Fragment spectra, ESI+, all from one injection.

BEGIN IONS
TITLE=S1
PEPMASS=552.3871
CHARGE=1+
85.076 16
121.142 13
140.068 540 C5H11NNaO2+
184.074 15
234.782 14
431.313 999 C25H44NaO4+
449.323 134 C25H46NaO5+
465.319 122 C25H46NaO6+ (C4H9NO lost)
535.485 31
552.385 315 C29H55NNaO7+ precursor
END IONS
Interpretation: Tentative composition C29H55NNaO7+. Observed at 348 s.

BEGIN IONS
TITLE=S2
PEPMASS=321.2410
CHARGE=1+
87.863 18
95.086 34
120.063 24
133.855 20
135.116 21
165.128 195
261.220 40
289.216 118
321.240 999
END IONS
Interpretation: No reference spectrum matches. No confident formula. Precursor loses C2H4O2 to 261.220. Small ions: 165.128 C11H17O+, 135.116 C10H15+, 95.086 C7H11+. Observed at 348 s.

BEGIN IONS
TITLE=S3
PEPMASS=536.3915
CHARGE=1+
104.107 32
223.810 17
433.328 161 C25H46NaO4+
449.323 999 C25H46NaO5+ (C4H9NO lost)
536.392 517 C29H55NNaO6+ precursor
END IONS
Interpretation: Tentative composition C29H55NNaO6+. A better scan would help confirm this. Observed at 354 s.

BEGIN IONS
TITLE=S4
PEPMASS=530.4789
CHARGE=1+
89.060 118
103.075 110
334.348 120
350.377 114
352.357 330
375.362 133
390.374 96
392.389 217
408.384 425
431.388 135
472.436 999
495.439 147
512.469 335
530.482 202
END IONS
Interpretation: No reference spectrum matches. Tentative formulas, best first: C31H64NO5+, score 0.88. The first would be C31H63NO5 as [M+H]+. If C31H64NO5+: peaks explained: 512.469 C31H62NO4+, 495.439 C31H59O4+, 472.436 C28H58NO4+, 431.388 C29H51O2+, 352.357 C23H46NO+, 350.377 C24H48N+, 103.075 C5H11O2+. Precursor loses H2O to 512.469. Observed at 369 s.

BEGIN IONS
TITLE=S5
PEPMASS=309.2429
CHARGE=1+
79.054 173 C6H7+
81.070 251 C6H9+
91.054 126 C7H7+
93.070 344 C7H9+
95.085 222 C7H11+
99.080 329 C6H11O+
107.086 193 C8H11+
109.101 115 C8H13+
121.101 321
135.117 299 C10H15+
151.112 122 C10H15O+
161.132 126 C12H17+
179.143 999 C12H19O+
277.216 401 C18H29O2+ (CH4O lost)
END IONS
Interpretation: Tentatively the lipid FA 18:3;O methyl ester (C19H32O3, [M+H]+). Observed at 381 s.

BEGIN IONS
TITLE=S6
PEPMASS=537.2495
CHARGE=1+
261.094 29
409.236 53
437.233 46 C28H29N4O+
481.259 49 C30H33N4O2+ (C2O2 lost)
509.253 148 C31H33N4O3+ (CO lost)
516.907 34
537.249 999 C32H33N4O4+ precursor
END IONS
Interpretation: Tentative composition C32H33N4O4+. Observed at 401 s.

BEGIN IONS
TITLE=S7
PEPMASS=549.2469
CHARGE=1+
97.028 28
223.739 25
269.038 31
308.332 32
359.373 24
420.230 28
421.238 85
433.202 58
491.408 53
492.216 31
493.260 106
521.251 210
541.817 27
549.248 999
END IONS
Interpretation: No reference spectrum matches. Tentative formulas, best first: C32H37O8+, score 0.22. Precursor loses CO to 521.251. Small ions: 97.028 C5H5O2+. Observed at 409 s.

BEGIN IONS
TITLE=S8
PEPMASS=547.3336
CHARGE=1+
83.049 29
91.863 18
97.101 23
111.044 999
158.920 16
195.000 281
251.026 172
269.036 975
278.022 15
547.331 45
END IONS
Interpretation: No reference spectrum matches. Tentative formulas, best first: C35H48O3P+, score 0.29. Small ions: 111.044 C6H7O2+. Observed at 413 s.

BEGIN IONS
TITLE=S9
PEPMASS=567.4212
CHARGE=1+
81.070 63 C6H9+
93.070 141 C7H9+
95.085 86 C7H11+
105.070 74 C8H9+
109.101 65 C8H13+
119.086 204 C9H11+
133.101 112 C10H13+
145.101 153 C11H13+
157.102 105 C12H13+
159.117 157 C12H15+
171.116 61 C13H15+
173.133 97 C13H17+
195.117 67 C15H15+
567.422 999 C40H55O2+ precursor
END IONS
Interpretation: Tentative composition C40H55O2+. Class: Prenol lipids. Observed at 418 s.

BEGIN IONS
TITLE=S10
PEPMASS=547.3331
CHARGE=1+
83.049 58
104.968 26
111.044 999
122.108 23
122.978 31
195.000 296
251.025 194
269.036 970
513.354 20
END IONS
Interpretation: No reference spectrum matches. Tentative formulas, best first: C27H52N2O5PS+, score 0.48; C35H48O3P+, score 0.46. Small ions: 111.044 C6H7O2+, 83.049 C5H7O+. Observed at 418 s.

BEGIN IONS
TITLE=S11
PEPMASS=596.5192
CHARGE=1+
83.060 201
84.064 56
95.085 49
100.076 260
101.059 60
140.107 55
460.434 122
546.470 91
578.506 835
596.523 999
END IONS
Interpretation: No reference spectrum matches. No confident formula. Small ions: 140.107 C8H14NO+, 101.059 C5H9O2+, 100.076 C5H10NO+, 95.085 C7H11+, 83.060 C4H7N2+. Observed at 419 s.

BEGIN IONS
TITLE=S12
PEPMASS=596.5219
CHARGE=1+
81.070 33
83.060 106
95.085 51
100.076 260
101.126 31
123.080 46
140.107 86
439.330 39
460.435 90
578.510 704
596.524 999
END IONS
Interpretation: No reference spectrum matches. Tentative formulas, best first: C34H71NNaO5+, score 0.10. Precursor loses H2O to 578.510. Small ions: 140.107 C8H14NO+, 100.076 C5H10NO+, 95.085 C7H11+, 83.060 C4H7N2+. Observed at 420 s.

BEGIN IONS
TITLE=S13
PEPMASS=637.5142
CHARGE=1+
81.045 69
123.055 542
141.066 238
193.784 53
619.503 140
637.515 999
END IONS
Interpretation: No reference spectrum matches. Tentative formulas, best first: C37H69N2O6+, score 0.72. The first would be C37H68N2O6 as [M+H]+. If C37H69N2O6+: fragment formulas: 619.503 C37H67N2O5+, 141.066 C6H9N2O2+, 123.055 C6H7N2O+, 81.045 C4H5N2+. Precursor loses H2O to 619.503. Observed at 422 s.

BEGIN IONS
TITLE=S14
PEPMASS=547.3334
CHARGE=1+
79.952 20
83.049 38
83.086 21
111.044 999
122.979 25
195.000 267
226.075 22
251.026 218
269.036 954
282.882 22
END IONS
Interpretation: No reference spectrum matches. Tentative formulas, best first: C35H48O3P+, score 0.81; C36H48ClO2+, score 0.19. The first would be C35H47O3P as [M+H]+. Small ions: 111.044 C6H7O2+. Observed at 424 s.

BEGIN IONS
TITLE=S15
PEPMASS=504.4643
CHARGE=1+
75.044 284 C3H7O2+
81.070 831 C6H9+
83.086 628 C6H11+
95.085 999 C7H11+
97.101 796 C7H13+
109.101 698 C8H13+
111.117 420 C8H15+
123.117 400 C9H15+
125.132 198 C9H17+
137.133 203 C10H17+
319.336 175
337.347 213
359.366 175 C26H47+
411.382 177 C26H51O3+ (C3H11NO2 lost)
END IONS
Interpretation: Tentatively the lipid MG 26:0;O (C29H58O5, [M+NH4]+). Observed at 460 s.

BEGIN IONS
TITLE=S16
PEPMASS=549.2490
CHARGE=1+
97.029 43 C5H5O2+
349.153 40
421.240 46
433.204 38 C30H27NO2+•
448.227 44 C31H30NO2+
461.198 54 C29H25N4O2+ (C4H8O2 lost)
476.217 186
477.264 214 C31H33N4O+ (C2O3 lost)
503.244 293 C32H31N4O2+ (CH2O2 lost)
505.260 101 C32H33N4O2+ (CO2 lost)
505.813 43
521.254 188 C32H33N4O3+ (CO lost)
549.249 999 C33H33N4O4+ precursor
END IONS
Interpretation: Tentative composition C33H33N4O4+. Observed at 470 s.
Candidates for C33H32N4O4 [M+H]+, with the chance of each: 9% C=Cc1c(C)c2cc3nc4c5c6[nH]c(cc7nc(cc1[nH]2)C(C)=C7CC)c(C)c6C(=O)OC5(O)C(=O)CCC4C3C; 5% C=CC1=C(C)c2cc3[nH]c(c4c5[nH]c(cc6nc(cc1n2)C(C)=C6CC)c(C)c5C(=O)OC4=O)C(CCC=O)C3C (in silico); 86% not listed

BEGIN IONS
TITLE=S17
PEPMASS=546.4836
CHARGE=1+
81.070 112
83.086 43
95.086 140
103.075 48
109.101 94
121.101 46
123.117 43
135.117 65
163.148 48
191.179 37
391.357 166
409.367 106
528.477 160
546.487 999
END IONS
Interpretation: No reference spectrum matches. No confident formula. Small ions: 163.148 C12H19+, 135.117 C10H15+, 123.117 C9H15+, 109.101 C8H13+, 103.075 C5H11O2+, 95.086 C7H11+, 83.086 C6H11+, 81.070 C6H9+. Observed at 470 s.

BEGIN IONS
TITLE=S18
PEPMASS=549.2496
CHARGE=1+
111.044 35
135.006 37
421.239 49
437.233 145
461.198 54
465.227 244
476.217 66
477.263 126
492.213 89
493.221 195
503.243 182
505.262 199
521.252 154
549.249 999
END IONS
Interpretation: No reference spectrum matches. No confident formula. Precursor loses CH2O2 to 503.243. Small ions: 111.044 C6H7O2+. Observed at 476 s.

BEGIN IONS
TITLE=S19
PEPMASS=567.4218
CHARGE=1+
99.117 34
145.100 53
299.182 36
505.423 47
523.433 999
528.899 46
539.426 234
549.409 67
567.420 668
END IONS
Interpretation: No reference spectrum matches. Tentative formulas, best first: C28H59N2O9+, score 0.37. Precursor loses CO to 539.426, CO2 to 523.433. Observed at 481 s.

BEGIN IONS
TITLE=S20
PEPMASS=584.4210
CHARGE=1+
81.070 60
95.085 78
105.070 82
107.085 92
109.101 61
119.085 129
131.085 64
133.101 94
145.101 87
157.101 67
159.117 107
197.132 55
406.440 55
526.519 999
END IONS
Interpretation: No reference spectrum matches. No confident formula. Small ions: 159.117 C12H15+, 157.101 C12H13+, 145.101 C11H13+, 133.101 C10H13+, 131.085 C10H11+, 119.085 C9H11+, 109.101 C8H13+, 107.085 C8H11+, 105.070 C8H9+, 95.085 C7H11+, 81.070 C6H9+. Observed at 495 s.

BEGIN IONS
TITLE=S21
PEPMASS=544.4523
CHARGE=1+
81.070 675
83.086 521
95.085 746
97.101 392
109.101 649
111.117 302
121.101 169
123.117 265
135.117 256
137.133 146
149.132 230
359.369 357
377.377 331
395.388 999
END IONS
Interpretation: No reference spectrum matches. No confident formula. Small ions: 149.132 C11H17+, 137.133 C10H17+, 135.117 C10H15+, 123.117 C9H15+, 111.117 C8H15+, 109.101 C8H13+, 97.101 C7H13+, 95.085 C7H11+, 83.086 C6H11+, 81.070 C6H9+. Observed at 499 s.

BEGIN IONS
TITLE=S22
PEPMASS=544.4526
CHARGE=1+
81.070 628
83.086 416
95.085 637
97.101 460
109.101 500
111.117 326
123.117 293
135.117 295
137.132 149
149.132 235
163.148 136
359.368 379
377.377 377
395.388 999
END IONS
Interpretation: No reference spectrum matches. No confident formula. Small ions: 163.148 C12H19+, 149.132 C11H17+, 137.132 C10H17+, 135.117 C10H15+, 123.117 C9H15+, 111.117 C8H15+, 109.101 C8H13+, 97.101 C7H13+, 95.085 C7H11+, 83.086 C6H11+, 81.070 C6H9+. Observed at 520 s.

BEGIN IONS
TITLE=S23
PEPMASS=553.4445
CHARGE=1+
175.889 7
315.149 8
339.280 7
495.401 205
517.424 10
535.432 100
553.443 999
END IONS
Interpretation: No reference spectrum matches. Tentative formulas, best first: C31H62NaO6+, score 0.25. Observed at 520 s.

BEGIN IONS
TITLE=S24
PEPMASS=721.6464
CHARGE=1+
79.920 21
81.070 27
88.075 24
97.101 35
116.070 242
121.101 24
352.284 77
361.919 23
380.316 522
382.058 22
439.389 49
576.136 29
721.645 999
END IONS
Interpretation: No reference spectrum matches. Tentative formulas, best first: C44H85N2O5+, score 0.47. Small ions: 116.070 C5H10NO2+, 97.101 C7H13+, 81.070 C6H9+. Observed at 522 s.

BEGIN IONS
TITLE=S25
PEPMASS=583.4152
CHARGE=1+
95.086 125 C7H11+
107.085 149 C8H11+
109.101 123 C8H13+
119.086 244 C9H11+
121.101 155
133.065 999 C9H9O+
133.101 170 C10H13+
145.101 166 C11H13+
147.117 147 C11H15+
157.101 214 C12H13+
159.117 150 C12H15+
171.117 123 C13H15+
185.133 158 C14H17+
203.143 427 C14H19O+
END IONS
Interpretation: Tentatively 4',4'-dihydroxyechinenone, CC(C=CC=C(C)C=CC1=C(C)C(=O)CCC1(C)C)=CC=CC=C(C)C=CC=C(C)C=CC1=C(C)C(O)(O)CCC1(C)C or a related isomer (C40H54O3, [M+H]+). Class: Prenol lipids. Observed at 524 s.
Candidates for C40H54O3 [M+H]+, with the chance of each: 12% 4',4'-dihydroxyechinenone, CC(C=CC=C(C)C=CC1=C(C)C(=O)CCC1(C)C)=CC=CC=C(C)C=CC=C(C)C=CC1=C(C)C(O)(O)CCC1(C)C; 3% CC(C=CC=C(C)C=CC=C(C)C=CC(O)C(C)(C)O)=CC=CC=C(C)C=CC=C(C)C=CC1=C(C)C(=O)CCC1(C)C; 85% not listed

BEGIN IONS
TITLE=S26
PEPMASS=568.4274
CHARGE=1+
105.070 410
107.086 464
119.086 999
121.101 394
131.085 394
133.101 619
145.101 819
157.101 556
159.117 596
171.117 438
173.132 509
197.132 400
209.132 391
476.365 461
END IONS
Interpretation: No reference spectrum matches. Tentative formulas, best first: C36H59NO2P+, score 0.15. Small ions: 173.132 C13H17+, 171.117 C13H15+, 159.117 C12H15+, 157.101 C12H13+, 145.101 C11H13+, 133.101 C10H13+, 131.085 C10H11+, 119.086 C9H11+, 107.086 C8H11+, 105.070 C8H9+. Observed at 539 s.

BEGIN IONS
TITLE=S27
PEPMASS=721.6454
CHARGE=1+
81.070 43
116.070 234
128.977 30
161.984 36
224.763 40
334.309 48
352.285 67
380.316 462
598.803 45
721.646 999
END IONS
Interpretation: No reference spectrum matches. Tentative formulas, best first: C44H85N2O5+, score 0.76. If C44H85N2O5+: fragment formulas: 380.316 C23H42NO3+, 352.285 C21H38NO3+, 334.309 C22H40NO+, 116.070 C5H10NO2+, 81.070 C6H9+. Observed at 546 s.

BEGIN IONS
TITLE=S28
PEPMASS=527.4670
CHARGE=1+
81.070 838 C6H9+
83.086 355 C6H11+
93.070 175 C7H9+
95.086 999 C7H11+
97.101 378 C7H13+
107.085 162 C8H11+
109.101 645 C8H13+
111.117 171 C8H15+
121.101 232
123.117 321 C9H15+
135.117 328 C10H15+
149.132 230 C11H17+
385.383 384
403.393 379
END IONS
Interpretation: Likely formula C32H62O5 ([M+H]+, ion C32H63O5+). Observed at 548 s.

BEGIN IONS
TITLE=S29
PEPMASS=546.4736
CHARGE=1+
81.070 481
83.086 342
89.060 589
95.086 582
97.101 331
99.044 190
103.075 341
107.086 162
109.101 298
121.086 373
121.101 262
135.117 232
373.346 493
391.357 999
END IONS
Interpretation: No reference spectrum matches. Tentative formulas, best first: C31H64NO6+, score 0.61. The first would be C31H60O6 as [M+NH4]+. If C31H64NO6+: assigned ions: 135.117 C10H15+, 109.101 C8H13+, 107.086 C8H11+, 103.075 C5H11O2+, 99.044 C5H7O2+, 97.101 C7H13+, 95.086 C7H11+, 83.086 C6H11+, 81.070 C6H9+. Observed at 548 s.

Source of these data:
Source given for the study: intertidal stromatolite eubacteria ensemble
Instrument: Q Exactive
Preparation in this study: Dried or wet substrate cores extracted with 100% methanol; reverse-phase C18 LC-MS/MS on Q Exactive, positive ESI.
Material: stromatolite substrate core
Method: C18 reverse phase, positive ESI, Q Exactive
Extract: methanol (100%)
Core depth: bottom
Time: day 2
Setting: Lower of pool
Project: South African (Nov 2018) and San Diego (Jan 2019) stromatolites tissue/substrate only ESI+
